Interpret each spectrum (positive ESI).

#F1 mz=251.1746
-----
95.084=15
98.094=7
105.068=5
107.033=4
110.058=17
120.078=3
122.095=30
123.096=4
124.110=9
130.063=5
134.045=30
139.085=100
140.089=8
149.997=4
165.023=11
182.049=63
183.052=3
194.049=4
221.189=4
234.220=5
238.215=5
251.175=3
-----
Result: Likely formula C14H22N2O2 ([M+H]+, ion C14H23N2O2+). Estimated probability 0.73. Retention 6.6 min.
Candidates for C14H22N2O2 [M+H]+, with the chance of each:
- 0.21 Pyrrolizixenamide B, CCCCCCC(=O)NC1=CC(=O)C2CCCN12
- 0.11 Pyrrolizixenamide D, CC(C)CCCC(=O)NC1=CC(=O)C2CCCN12
- 0.68 none of these
Peaks:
- 95.084 = C7H11+
- 98.094 = C6H12N+
- 105.068 = C8H9+
- 110.058 = C6H8NO+
- 122.095 = C8H12N+
- 124.110 = C8H14N+
- 130.063 = C9H8N+
- 139.085 = C7H11N2O+
- 251.175 = precursor

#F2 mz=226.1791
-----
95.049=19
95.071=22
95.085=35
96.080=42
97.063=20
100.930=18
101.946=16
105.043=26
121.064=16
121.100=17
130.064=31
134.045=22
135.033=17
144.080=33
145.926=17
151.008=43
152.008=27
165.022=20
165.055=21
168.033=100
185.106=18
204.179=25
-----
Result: Ion formula probably C13H24NO2+. Some main peaks are unassigned, so the spectrum may be mixed. Retention 6.8 min.

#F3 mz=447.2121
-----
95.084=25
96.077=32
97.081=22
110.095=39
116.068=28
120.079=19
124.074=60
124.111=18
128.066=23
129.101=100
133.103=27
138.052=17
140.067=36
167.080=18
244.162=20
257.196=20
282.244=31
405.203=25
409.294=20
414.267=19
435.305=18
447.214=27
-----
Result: Mass differences fit C2H2O to 405.203. Fragments with one fitting formula: 116.068 C5H10NO2+. No confident formula. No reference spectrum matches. Retention 6.8 min.

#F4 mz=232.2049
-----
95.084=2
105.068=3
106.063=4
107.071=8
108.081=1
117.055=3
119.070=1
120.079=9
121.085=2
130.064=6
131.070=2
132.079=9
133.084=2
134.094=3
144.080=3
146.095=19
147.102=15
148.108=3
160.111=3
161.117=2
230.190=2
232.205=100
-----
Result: Likely formula C16H25N ([M+H]+, ion C16H26N+). Estimated probability 0.84. Retention 6.9 min.
Peaks:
- 95.084 = C7H11+
- 105.068 = C8H9+
- 106.063 = C7H8N+
- 108.081 = C7H10N+
- 120.079 = C8H10N+
- 132.079 = C9H10N+
- 134.094 = C9H12N+ (C7H14 lost)
- 146.095 = C10H12N+ (C6H14 lost)
- 160.111 = C11H14N+ (C5H12 lost)
- 232.205 = precursor

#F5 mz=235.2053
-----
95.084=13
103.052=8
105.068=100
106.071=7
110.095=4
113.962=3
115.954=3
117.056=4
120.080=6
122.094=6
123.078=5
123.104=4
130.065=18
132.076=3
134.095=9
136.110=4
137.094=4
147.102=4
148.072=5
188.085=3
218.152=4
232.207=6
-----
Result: Ion formula probably C16H27O+. Possibly formed in the source. Estimated probability 0.69. Retention 7.0 min.
Peaks:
- 95.084 = C7H11+
- 103.052 = C8H7+
- 105.068 = C8H9+
- 123.078 = C8H11O+
- 137.094 = C9H13O+ (C7H14 lost)

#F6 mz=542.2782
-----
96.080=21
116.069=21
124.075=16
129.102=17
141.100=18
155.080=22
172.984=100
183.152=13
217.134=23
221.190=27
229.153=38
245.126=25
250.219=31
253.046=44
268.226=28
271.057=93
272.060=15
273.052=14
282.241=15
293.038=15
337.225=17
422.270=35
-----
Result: Fragments with one fitting formula: 116.069 C5H10NO2+. No confident formula. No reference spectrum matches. Retention 7.0 min.

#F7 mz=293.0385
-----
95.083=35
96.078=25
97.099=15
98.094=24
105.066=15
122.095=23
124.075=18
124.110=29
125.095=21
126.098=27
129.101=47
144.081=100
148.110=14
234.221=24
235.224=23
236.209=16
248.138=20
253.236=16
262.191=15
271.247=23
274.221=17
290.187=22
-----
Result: Fragments with one fitting formula: 98.094 C6H12N+, 97.099 C7H13+. No confident formula. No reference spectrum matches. Retention 7.0 min.

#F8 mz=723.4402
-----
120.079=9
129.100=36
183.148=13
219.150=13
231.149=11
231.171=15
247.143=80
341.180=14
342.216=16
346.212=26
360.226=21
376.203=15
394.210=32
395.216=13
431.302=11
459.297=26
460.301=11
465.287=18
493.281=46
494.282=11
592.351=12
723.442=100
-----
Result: Likely formula C39H58N6O7 ([M+H]+, ion C39H59N6O7+). Estimated probability 0.77. Retention 7.2 min.
Peaks:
- 120.079 = C8H10N+
- 129.100 = C6H13N2O+
- 183.148 = C10H19N2O+
- 231.149 = C14H19N2O+
- 723.442 = precursor

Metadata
Organism or sample type: Xenorhabdus
Acquired on: impact
Study design: UPLC-HRMS screen of 30 entomopathogenic bacterial strains of the genera Xenorhabdus and Photorhabdus. Culture extracts of each strain were measured alongside blanks and medium controls to compare their metabolite profiles.
Preparation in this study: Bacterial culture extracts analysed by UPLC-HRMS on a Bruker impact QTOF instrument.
Dataset: Xenorhabdus Photorhabdus GoetheUni
